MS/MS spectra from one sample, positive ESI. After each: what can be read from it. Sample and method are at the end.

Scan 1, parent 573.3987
[m/z 468.7681 (7), m/z 435.9052 (5), m/z 352.1387 (6), m/z 247.2054 (8) = C17H27O+, m/z 224.7413 (6), m/z 177.1123 (11), m/z 133.0858 (49), m/z 121.0642 (10) = C8H9O+, m/z 117.0911 (8) = C6H13O2+, m/z 102.0674 (8), m/z 89.0598 (100), m/z 87.0442 (23) = C4H7O2+, m/z 85.1012 (9) = C6H13+, m/z 80.0547 (11), m/z 73.0288 (34) = C3H5O2+, m/z 71.0858 (9) = C5H11+, m/z 59.0496 (13) = C3H7O+, m/z 57.0704 (9) = C4H9+]
Call: Best ion formula, uncertain: C31H57O9+. This ion alone may not settle the call. Retention 413 s.

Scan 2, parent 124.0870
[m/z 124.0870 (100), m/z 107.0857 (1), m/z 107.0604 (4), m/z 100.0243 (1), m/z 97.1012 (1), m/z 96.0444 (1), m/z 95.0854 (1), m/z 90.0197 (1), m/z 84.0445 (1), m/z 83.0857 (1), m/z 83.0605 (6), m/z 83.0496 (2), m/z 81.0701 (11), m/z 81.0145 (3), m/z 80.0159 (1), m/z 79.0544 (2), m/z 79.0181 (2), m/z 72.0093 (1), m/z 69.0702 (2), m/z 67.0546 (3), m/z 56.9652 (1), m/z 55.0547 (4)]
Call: Composition C6H10N3+; not identified further. Retention 418 s.

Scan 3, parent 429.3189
[m/z 429.3184 (100) = C22H46NaO6+ precursor, m/z 389.2015 (2), m/z 356.2356 (2), m/z 337.2736 (3) = C21H37O3+ (CH9NaO3 lost), m/z 250.0324 (3), m/z 222.1120 (2), m/z 150.0994 (2), m/z 149.0961 (61) = C10H13O+, m/z 115.0366 (33) = C3H8NaO3+, m/z 89.0595 (3), m/z 83.0854 (2), m/z 73.0286 (3) = C3H5O2+]
Call: Ion C22H46NaO6+, likely [M+Na]+ of C22H46O6; structure open. Retention 411 s.

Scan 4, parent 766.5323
[m/z 291.2311 (18) = C19H31O2+, m/z 247.2063 (12) = C17H27O+, m/z 221.1375 (2), m/z 177.1124 (18) = C8H17O4+, m/z 165.0910 (6) = C10H13O2+, m/z 149.0965 (2), m/z 147.0808 (6) = C10H11O+, m/z 133.0859 (53) = C6H13O3+, m/z 131.0704 (7) = C6H11O3+, m/z 124.0806 (2), m/z 121.0646 (8) = C8H9O+, m/z 117.0910 (6) = C6H13O2+, m/z 102.0674 (3), m/z 90.0631 (2), m/z 89.0598 (100) = C4H9O2+, m/z 87.0441 (28) = C4H7O2+, m/z 85.1013 (14) = C6H13+, m/z 80.0545 (5), m/z 73.0651 (8) = C4H9O+, m/z 73.0288 (11) = C3H5O2+, m/z 71.0858 (21) = C5H11+, m/z 59.0495 (19) = C3H7O+, m/z 57.0704 (6) = C4H9+]
Call: [M+NH4]+ of C39H72O13; a weak lead is CCCCCCCCCc1ccc(OCCOCCOCCOCCOCCOCCOCCOCCOCCOCCOCCOCCO)cc1 or something close to it. Likely class: Phenol ethers. Retention 409 s.
Ranked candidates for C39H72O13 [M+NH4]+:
  0.34 CCCCCCCCCc1ccc(OCCOCCOCCOCCOCCOCCOCCOCCOCCOCCOCCOCCO)cc1
  0.10 CCCCCCC(C)(C)c1ccc(OCCOCCOCCOCCOCCOCCOCCOCCOCCOCCOCCOCCO)cc1
  0.06 CCC(C)CCC(CC)c1ccc(OCCOCCOCCOCCOCCOCCOCCOCCOCCOCCOCCOCCO)cc1
  0.03 CCCCC(CCCC)c1ccc(OCCOCCOCCOCCOCCOCCOCCOCCOCCOCCOCCOCCO)cc1
  0.47 something else

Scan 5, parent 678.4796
[m/z 291.2314 (16) = C19H31O2+, m/z 247.2058 (14) = C17H27O+, m/z 177.1121 (14) = C8H17O4+, m/z 175.0959 (2), m/z 165.0912 (8) = C10H13O2+, m/z 147.0806 (6) = C10H11O+, m/z 133.0859 (54) = C6H13O3+, m/z 131.0700 (5) = C6H11O3+, m/z 124.0806 (3), m/z 121.0646 (11) = C8H9O+, m/z 117.0909 (4), m/z 102.0674 (5), m/z 89.0598 (100) = C4H9O2+, m/z 87.0442 (24) = C4H7O2+, m/z 85.1013 (15) = C6H13+, m/z 80.0547 (6), m/z 73.0650 (4) = C4H9O+, m/z 73.0287 (14) = C3H5O2+, m/z 71.0858 (24) = C5H11+, m/z 59.0496 (20) = C3H7O+, m/z 58.0418 (3), m/z 57.0704 (13) = C4H9+, m/z 57.0339 (3)]
Call: [M+NH4]+ of C35H64O11; a weak lead is CC(C)CCCCCCc1ccc(OCCOCCOCCOCCOCCOCCOCCOCCOCCOCCO)cc1 or something close to it. Likely class: Phenol ethers. Retention 409 s.
Ranked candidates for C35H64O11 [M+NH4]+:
  0.29 CCCCCCCCCc1ccc(OCCOCCOCCOCCOCCOCCOCCOCCOCCOCCO)cc1
  0.14 CCCCCCC(C)(C)c1ccc(OCCOCCOCCOCCOCCOCCOCCOCCOCCOCCO)cc1
  0.06 CC(C)C(C)CC(C)(C)c1ccc(OCCOCCOCCOCCOCCOCCOCCOCCOCCOCCO)cc1
  0.03 CC(C)CCCCCCc1ccc(OCCOCCOCCOCCOCCOCCOCCOCCOCCOCCO)cc1
  0.48 something else

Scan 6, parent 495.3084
[m/z 464.2650 (2), m/z 455.3129 (9), m/z 229.0468 (13) = C6H14O7P+, m/z 173.0205 (20) = C3H10O6P+, m/z 155.0104 (100) = C3H8O5P+, m/z 133.0854 (3), m/z 111.1173 (2), m/z 109.1010 (8) = C8H13+, m/z 98.9842 (58) = H4O4P+, m/z 97.1012 (3), m/z 95.0856 (4) = C7H11+, m/z 89.0597 (12) = C4H9O2+, m/z 83.0856 (3), m/z 81.0702 (8) = C6H9+, m/z 73.0288 (3), m/z 67.0545 (2)]
Call: Ion C24H48O8P+, likely [M+H]+ of C24H47O8P; structure open. Likely class: Glycerophospholipids. Retention 412 s.

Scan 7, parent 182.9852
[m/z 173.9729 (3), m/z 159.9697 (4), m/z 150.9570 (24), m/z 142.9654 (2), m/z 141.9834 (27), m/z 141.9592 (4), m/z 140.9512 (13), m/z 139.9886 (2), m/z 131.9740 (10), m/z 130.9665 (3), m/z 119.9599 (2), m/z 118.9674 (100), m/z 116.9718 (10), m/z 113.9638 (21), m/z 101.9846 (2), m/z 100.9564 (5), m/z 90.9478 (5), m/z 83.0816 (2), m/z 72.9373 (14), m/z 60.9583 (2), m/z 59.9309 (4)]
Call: Reads as inorganic or metal-containing ion. Retention 408 s.

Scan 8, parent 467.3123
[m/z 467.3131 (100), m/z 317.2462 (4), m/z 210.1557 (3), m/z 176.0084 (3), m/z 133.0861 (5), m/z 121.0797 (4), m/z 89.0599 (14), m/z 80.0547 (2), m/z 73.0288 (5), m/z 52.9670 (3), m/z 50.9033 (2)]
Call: Small ions: 133.0861 C6H13O3+, 89.0599 C4H9O2+, 73.0288 C3H5O2+. Often a marker: 133.0861 (polyethylene glycol unit), 89.0599 (polyethylene glycol unit); isomers are possible. Candidate ion formulas, none certain: C23H48O7P+ (58% of fragment height). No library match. Retention 415 s.

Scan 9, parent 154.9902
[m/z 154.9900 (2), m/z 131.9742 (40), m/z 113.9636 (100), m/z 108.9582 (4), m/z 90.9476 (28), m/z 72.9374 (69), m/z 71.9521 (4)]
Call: Reads as inorganic or metal-containing ion. Retention 414 s.

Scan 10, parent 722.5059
[m/z 291.2315 (18) = C19H31O2+, m/z 247.2053 (15) = C17H27O+, m/z 221.1396 (3), m/z 177.1120 (15) = C8H17O4+, m/z 175.0972 (4) = C8H15O4+, m/z 165.0909 (7) = C10H13O2+, m/z 163.1114 (3), m/z 147.0805 (6) = C10H11O+, m/z 133.0859 (50) = C6H13O3+, m/z 131.0704 (6) = C6H11O3+, m/z 121.0648 (9) = C8H9O+, m/z 117.0914 (5) = C6H13O2+, m/z 102.0676 (5), m/z 89.0598 (100) = C4H9O2+, m/z 87.0441 (26) = C4H7O2+, m/z 85.1013 (16) = C6H13+, m/z 80.0549 (5), m/z 73.0653 (4), m/z 73.0287 (8) = C3H5O2+, m/z 71.0858 (25) = C5H11+, m/z 59.0496 (13) = C3H7O+, m/z 58.0419 (3), m/z 57.0704 (10) = C4H9+]
Call: [M+NH4]+ of C37H68O12; a weak lead is CCCCCCCCCc1ccc(OCCOCCOCCOCCOCCOCCOCCOCCOCCOCCOCCO)cc1 or something close to it. Likely class: Phenol ethers. Retention 409 s.
Ranked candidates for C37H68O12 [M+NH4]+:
  0.37 CCCCCCCCCc1ccc(OCCOCCOCCOCCOCCOCCOCCOCCOCCOCCOCCO)cc1
  0.11 CCCCCCC(C)(C)c1ccc(OCCOCCOCCOCCOCCOCCOCCOCCOCCOCCOCCO)cc1
  0.06 CCC(C)CCC(CC)c1ccc(OCCOCCOCCOCCOCCOCCOCCOCCOCCOCCOCCO)cc1
  0.46 something else

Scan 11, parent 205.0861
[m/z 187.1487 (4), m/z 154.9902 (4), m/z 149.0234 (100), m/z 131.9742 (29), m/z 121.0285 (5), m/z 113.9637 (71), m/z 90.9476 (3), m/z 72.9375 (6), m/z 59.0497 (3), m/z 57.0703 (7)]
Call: [M+H-H2O]+ of C12H14O4, probably Monobutyl phthalate, CCCCOC(=O)c1ccccc1C(=O)O. Some main peaks are unassigned, so the spectrum may be mixed. Retention 407 s.

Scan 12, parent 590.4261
[m/z 447.2578 (2), m/z 335.2583 (2), m/z 291.2311 (21) = C19H31O2+, m/z 247.2056 (17) = C17H27O+, m/z 221.1376 (2), m/z 177.1124 (15), m/z 165.0909 (12) = C10H13O2+, m/z 147.0805 (7) = C10H11O+, m/z 133.0859 (55), m/z 131.0703 (4) = C6H11O3+, m/z 121.0647 (19) = C8H9O+, m/z 102.0675 (2), m/z 89.0598 (100), m/z 87.0441 (16) = C4H7O2+, m/z 85.1013 (18) = C6H13+, m/z 73.0649 (2), m/z 73.0287 (7) = C3H5O2+, m/z 71.0858 (36) = C5H11+, m/z 59.0495 (7) = C3H7O+, m/z 57.0704 (12) = C4H9+]
Call: [M+NH4]+ of C31H56O9; a weak lead is CCCCCCCCCc1ccc(OCCOCCOCCOCCOCCOCCOCCOCCO)cc1 or something close to it. Likely class: Phenol ethers. Retention 411 s.
Ranked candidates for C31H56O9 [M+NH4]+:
  0.42 CCCCCCCCCc1ccc(OCCOCCOCCOCCOCCOCCOCCOCCO)cc1
  0.07 CCCCCCC(C)(C)c1ccc(OCCOCCOCCOCCOCCOCCOCCOCCO)cc1
  0.03 CCC(C)CCC(CC)c1ccc(OCCOCCOCCOCCOCCOCCOCCOCCO)cc1
  0.48 something else

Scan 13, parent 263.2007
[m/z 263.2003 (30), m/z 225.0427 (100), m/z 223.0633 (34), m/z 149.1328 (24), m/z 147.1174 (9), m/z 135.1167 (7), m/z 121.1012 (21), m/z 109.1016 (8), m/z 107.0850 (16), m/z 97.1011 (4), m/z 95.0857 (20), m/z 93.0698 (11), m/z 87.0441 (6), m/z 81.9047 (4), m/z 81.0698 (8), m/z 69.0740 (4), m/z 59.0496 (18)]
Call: Composition C17H27O2+; not identified further. Retention 406 s.

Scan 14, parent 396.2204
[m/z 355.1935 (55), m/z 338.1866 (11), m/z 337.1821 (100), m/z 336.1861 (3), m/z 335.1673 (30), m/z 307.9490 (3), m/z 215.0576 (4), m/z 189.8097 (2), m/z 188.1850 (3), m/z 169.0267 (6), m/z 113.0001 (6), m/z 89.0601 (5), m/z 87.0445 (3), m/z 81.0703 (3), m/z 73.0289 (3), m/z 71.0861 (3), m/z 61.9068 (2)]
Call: Candidate ion formulas, none certain: C21H34NO4S+ (68% of fragment height). Top candidate: [M+H]+ of C21H33NO4S. Assuming C21H34NO4S+: assigned ions: 355.1935 C19H31O4S+, 337.1821 C19H29O3S+, 335.1673 C19H27O3S+. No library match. Retention 419 s.

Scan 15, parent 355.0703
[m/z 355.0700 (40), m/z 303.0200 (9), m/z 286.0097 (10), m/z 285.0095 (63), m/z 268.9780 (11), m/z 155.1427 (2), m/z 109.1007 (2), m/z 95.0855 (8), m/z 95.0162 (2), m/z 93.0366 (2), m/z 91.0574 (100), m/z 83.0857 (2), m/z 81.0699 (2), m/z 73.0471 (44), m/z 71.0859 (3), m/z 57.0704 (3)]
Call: Reads as siloxane background ion. Retention 407 s.

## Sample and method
Organism: Mus musculus
MS platform: Q Exactive
Time: surgery
Strain: C57BL/6N
Sleep: sleep deprivation
Latitude and longitude as deposited: 42.06 N, 87.67 W
Method: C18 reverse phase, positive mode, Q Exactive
Material: stool
Extract: methanol-water (1:1)
Treatment: MV
Dataset: ONR Primary - Stool
